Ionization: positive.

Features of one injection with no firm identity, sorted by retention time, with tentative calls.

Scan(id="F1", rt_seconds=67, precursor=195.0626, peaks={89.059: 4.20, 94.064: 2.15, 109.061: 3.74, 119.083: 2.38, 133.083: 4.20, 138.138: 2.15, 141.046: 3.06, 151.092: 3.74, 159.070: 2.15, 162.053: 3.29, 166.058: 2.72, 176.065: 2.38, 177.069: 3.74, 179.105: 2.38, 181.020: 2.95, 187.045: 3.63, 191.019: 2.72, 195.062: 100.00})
Ion formula probably C8H12NaO4+. This scan alone may not settle the call.

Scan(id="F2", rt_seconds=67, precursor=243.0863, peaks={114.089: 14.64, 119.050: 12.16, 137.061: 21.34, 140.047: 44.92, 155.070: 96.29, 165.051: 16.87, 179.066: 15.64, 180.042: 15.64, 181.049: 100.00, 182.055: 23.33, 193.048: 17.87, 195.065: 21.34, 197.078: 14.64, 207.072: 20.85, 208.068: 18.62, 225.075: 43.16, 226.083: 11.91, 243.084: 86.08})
Mass differences fit H2O to 225.075.

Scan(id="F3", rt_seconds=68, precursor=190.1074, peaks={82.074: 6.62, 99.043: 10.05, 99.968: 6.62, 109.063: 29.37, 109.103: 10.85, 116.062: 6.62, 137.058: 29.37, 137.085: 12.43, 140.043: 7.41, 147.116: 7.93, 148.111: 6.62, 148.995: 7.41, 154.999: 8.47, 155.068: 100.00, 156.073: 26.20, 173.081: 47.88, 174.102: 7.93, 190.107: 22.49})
Composition C8H16NO4+; not identified further.

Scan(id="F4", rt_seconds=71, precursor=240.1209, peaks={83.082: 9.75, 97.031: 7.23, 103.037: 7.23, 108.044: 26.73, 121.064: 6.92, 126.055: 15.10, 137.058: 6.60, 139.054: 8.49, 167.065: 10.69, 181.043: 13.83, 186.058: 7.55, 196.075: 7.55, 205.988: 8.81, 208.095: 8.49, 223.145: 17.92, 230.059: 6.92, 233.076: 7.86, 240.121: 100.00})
Composition C10H19NNaO4+; not identified further. Another ion of the same compound would help confirm this.

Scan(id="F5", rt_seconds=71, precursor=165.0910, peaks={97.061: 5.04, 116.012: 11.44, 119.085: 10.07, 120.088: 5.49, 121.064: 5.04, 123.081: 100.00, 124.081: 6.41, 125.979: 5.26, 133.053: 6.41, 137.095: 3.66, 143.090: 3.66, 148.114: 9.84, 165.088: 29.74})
Composition C10H13O2+; not identified further. This scan alone may not settle the call.

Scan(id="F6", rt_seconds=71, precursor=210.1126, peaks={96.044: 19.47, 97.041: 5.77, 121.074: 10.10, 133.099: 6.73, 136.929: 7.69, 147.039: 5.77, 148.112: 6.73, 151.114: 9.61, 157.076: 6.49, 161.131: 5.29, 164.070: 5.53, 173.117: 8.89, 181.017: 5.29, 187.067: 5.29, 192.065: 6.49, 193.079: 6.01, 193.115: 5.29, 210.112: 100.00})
Ion C11H16NO3+, likely [M+H]+ of C11H15NO3; structure open.

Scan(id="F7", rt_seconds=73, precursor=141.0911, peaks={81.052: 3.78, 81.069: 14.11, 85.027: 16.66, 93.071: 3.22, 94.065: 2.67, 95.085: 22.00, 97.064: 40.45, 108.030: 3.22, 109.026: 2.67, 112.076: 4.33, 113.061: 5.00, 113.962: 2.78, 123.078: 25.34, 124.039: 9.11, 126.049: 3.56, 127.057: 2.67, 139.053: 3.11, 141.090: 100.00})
Composition C8H13O2+; not identified further. This scan alone may not settle the call. (p = 0.97).
Fragment ions: 81.069: C6H9+ loss of C2H4O2 | 85.027: C4H5O2+ loss of C4H8 | 95.085: C7H11+ loss of CH2O2 | 97.064: C6H9O+ loss of C2H4O | 141.090: C8H13O2+ precursor
Candidates for C8H12O2 [M+H]+, with the chance of each: Dimedone, CC1(C)CC(=O)CC(=O)C1, p=0.18 | 5-hydroxy-2,3-dimethylcyclohex-2-en-1-one, CC1=C(C)C(=O)CC(O)C1, p=0.03 | 5-but-3-en-2-yloxolan-2-one, C=CC(C)C1CCC(=O)O1, p=0.03 | not listed, p=0.76

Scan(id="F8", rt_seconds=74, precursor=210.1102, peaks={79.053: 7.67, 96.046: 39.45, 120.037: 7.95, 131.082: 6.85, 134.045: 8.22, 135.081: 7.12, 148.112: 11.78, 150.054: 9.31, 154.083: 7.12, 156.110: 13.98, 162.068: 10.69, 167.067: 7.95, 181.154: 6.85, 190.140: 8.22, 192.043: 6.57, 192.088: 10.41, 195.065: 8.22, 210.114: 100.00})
No annotation.

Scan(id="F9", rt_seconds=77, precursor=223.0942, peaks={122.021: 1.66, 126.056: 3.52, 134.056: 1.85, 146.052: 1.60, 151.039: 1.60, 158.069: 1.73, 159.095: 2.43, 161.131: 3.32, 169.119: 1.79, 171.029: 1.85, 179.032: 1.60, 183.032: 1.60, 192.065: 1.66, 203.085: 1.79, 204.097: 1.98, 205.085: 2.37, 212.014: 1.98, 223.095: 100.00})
Ion formula probably C10H16NaO4+. This scan alone may not settle the call.

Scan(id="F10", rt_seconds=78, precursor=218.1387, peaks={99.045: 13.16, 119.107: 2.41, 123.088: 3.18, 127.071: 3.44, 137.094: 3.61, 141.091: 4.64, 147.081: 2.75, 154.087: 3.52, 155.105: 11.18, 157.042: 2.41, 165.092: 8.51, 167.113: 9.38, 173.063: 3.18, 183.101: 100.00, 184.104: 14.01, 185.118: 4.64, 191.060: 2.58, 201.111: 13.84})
Ion C10H20NO4+, likely [M+NH4]+ of C10H16O4; structure open. This scan alone may not settle the call. (p = 0.92).
Fragment ions: 99.045: C5H7O2+ | 141.091: C8H13O2+ loss of C2H7NO2 | 183.101: C10H15O3+ loss of H2O + NH3 | 201.111: C10H17O4+ loss of NH3
Candidates for C10H16O4 [M+NH4]+, with the chance of each: 6,9-dioxo-decanoic acid, CC(=O)CCC(=O)CCCCC(=O)O, p=0.16 | not listed, p=0.84

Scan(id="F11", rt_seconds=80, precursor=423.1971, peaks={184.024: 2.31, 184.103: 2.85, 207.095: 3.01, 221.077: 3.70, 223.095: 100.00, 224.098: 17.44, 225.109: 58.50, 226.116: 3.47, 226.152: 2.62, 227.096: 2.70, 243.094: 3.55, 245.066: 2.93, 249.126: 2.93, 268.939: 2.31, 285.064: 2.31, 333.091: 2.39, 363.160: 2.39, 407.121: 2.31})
Ion formula probably C20H32NaO8+. This scan alone may not settle the call. (p = 0.70).
Fragment ions: 223.095: C10H16NaO4+ | 225.109: C10H18NaO4+

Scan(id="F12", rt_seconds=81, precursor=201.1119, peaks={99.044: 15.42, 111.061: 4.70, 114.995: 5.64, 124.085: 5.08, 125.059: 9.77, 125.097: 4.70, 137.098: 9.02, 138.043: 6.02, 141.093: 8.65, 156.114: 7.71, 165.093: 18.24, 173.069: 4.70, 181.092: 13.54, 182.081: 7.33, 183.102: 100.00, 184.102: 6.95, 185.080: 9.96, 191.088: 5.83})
Ion C10H17O4+, likely [M+H]+ of C10H16O4; structure open. (p = 0.84).
Fragment ions: 99.044: C5H7O2+ | 125.059: C7H9O2+ loss of C3H8O2 | 183.102: C10H15O3+ loss of H2O | 185.080: C9H13O4+ loss of CH4

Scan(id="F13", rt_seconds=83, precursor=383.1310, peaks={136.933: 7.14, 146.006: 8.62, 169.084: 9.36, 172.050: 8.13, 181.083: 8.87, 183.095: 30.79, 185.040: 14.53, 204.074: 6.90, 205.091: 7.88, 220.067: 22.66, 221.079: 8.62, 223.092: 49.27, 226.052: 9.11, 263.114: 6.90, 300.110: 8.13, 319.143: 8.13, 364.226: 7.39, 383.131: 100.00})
Ion formula probably C16H24NaO9+. This scan alone may not settle the call.

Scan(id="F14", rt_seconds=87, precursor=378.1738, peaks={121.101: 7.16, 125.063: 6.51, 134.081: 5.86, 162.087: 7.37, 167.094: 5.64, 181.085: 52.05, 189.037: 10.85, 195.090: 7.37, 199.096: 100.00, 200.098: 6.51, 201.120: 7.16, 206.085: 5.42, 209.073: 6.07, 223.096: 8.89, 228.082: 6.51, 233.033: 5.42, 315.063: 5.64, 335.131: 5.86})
Ion C16H28NO9+, likely [M+NH4]+ of C16H24O9; structure open. This scan alone may not settle the call. (p = 0.70).
Fragment ions: 121.101: C9H13+ | 181.085: C10H13O3+ | 199.096: C10H15O4+
Candidates for C16H24O9 [M+NH4]+, with the chance of each: Deoxyloganic acid (Not validated), CC1CCC2C(C(=O)O)=COC(OC3OC(CO)C(O)C(O)C3O)C12, p=0.14 | CC1CCC2C(C(=O)OC3OC(CO)C(O)C(O)C3O)=COC(O)C12, p=0.08 | not listed, p=0.78

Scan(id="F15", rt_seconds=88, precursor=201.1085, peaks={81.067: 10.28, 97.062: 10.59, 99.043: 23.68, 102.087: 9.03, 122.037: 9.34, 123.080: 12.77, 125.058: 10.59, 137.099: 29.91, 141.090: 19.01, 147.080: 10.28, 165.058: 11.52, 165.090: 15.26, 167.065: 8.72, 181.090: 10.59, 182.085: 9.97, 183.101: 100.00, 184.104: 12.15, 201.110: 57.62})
No confident match or formula.

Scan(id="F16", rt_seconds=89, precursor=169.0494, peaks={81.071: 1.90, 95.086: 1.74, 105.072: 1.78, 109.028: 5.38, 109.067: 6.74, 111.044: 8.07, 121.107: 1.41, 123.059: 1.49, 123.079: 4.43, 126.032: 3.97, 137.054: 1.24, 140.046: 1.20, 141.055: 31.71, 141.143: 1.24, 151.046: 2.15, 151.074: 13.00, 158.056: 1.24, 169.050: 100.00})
Ion C8H9O4+, likely [M+H]+ of C8H8O4; structure open. This scan alone may not settle the call. (p = 0.88).
Fragment ions: 109.028: C6H5O2+ loss of C2H4O2 | 111.044: C6H7O2+ loss of C2H2O2 | 126.032: C6H6O3+• | 141.055: C7H9O3+ loss of CO | 169.050: C8H9O4+ precursor
Candidates for C8H8O4 [M+H]+, with the chance of each: 2,6-Dimethoxyquinone, COC1=CC(=O)C=C(OC)C1=O, p=0.19 | 3-methoxy-6-methylcyclohex-5-ene-1,2,4-trione, COC1C(=O)C=C(C)C(=O)C1=O, p=0.10 | (2-hydroxy-4-methoxyphenyl) formate, COc1ccc(OC=O)c(O)c1, p=0.07 | not listed, p=0.64

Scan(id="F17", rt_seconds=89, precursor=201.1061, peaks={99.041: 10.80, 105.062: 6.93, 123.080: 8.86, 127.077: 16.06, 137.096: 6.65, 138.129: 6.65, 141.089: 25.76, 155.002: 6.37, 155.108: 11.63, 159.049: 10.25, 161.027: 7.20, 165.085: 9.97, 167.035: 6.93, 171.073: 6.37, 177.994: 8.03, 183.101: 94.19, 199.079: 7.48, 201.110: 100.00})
Mass differences fit 2 H2O to 165.085. Low-mass fragments fit 137.096 C9H13O+, 123.080 C8H11O+.

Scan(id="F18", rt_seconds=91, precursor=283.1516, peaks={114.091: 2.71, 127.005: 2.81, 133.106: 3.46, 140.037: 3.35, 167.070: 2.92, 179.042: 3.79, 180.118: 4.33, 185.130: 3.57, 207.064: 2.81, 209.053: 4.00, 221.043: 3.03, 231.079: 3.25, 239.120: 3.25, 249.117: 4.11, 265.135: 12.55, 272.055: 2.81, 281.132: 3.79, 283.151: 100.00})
Low-mass fragments fit 114.091 C6H12NO+.

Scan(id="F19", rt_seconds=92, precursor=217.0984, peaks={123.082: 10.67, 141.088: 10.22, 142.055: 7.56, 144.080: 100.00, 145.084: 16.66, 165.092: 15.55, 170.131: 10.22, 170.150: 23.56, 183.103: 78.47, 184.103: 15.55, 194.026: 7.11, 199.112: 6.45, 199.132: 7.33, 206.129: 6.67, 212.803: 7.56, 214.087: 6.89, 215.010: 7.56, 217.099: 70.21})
Low-mass fragments fit 144.080 C10H10N+.

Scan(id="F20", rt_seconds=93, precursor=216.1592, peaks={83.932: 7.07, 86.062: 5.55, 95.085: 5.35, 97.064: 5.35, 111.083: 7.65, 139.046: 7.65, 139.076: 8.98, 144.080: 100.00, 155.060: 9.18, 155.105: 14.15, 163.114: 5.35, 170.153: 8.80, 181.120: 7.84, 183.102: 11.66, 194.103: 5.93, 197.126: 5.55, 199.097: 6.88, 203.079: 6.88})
Ion formula probably C11H22NO3+. Some main peaks are unassigned, so the spectrum may be mixed.

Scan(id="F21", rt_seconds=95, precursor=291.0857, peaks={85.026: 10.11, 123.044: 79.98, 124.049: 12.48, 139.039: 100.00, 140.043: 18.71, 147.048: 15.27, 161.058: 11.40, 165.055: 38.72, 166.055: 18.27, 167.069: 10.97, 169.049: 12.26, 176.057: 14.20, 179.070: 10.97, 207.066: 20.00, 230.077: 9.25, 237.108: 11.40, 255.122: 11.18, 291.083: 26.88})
[M+H]+ of C15H14O6; a weak lead is epicatechin, Oc1cc(O)c2c(c1)OC(c1ccc(O)c(O)c1)C(O)C2 or something close to it. Class: Flavonoids. (p = 0.56).
Fragment ions: 123.044: C7H7O2+ | 139.039: C7H7O3+ | 161.058: C10H9O2+ | 165.055: C9H9O3+ | 167.069: C9H11O3+ | 169.049: C8H9O4+ | 179.070: C10H11O3+ | 291.083: C15H15O6+ precursor
Candidates for C15H14O6 [M+H]+, with the chance of each: epicatechin, Oc1cc(O)c2c(c1)OC(c1ccc(O)c(O)c1)C(O)C2, p=0.35 | 2-(2,3-dihydroxyphenyl)-3,4-dihydro-2H-chromene-3,5,7-triol, Oc1cc(O)c2c(c1)OC(c1cccc(O)c1O)C(O)C2, p=0.05 | not listed, p=0.60

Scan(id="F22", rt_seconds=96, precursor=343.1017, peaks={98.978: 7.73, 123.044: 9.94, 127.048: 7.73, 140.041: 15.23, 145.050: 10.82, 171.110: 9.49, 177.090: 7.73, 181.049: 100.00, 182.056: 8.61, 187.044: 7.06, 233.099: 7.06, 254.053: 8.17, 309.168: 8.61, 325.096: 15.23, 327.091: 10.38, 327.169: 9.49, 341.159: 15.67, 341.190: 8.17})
Ion formula probably C15H19O9+. (p = 0.80).
Fragment ions: 123.044: C7H7O2+ | 145.050: C6H9O4+ | 177.090: C11H13O2+ | 181.049: C9H9O4+ | 187.044: C4H11O8+

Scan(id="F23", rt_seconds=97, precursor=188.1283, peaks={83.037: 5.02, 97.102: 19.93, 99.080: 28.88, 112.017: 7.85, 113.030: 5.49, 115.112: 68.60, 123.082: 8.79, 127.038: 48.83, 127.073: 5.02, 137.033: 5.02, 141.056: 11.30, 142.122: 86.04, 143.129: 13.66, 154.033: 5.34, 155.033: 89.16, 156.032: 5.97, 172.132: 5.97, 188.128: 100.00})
Ion formula probably C9H18NO3+. (p = 0.80).
Fragment ions: 97.102: C7H13+ loss of C2H5NO3 | 99.080: C6H11O+ loss of C3H7NO2 | 115.112: C7H15O+ loss of C2H3NO2 | 142.122: C8H16NO+ loss of CH2O2 | 188.128: C9H18NO3+ precursor

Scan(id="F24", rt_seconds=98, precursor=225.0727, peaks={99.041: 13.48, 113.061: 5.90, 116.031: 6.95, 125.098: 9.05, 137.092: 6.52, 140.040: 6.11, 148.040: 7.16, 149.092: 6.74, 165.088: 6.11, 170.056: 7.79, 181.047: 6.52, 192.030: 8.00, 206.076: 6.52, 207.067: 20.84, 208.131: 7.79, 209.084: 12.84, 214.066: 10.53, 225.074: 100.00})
Ion formula probably C9H14NaO5+. The call may need more than this one scan.

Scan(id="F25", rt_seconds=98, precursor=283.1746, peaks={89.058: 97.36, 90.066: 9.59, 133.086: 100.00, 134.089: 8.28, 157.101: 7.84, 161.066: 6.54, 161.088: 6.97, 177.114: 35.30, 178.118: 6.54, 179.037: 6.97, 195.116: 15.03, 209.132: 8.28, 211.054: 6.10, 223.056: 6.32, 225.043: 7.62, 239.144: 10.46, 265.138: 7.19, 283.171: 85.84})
Not annotated.
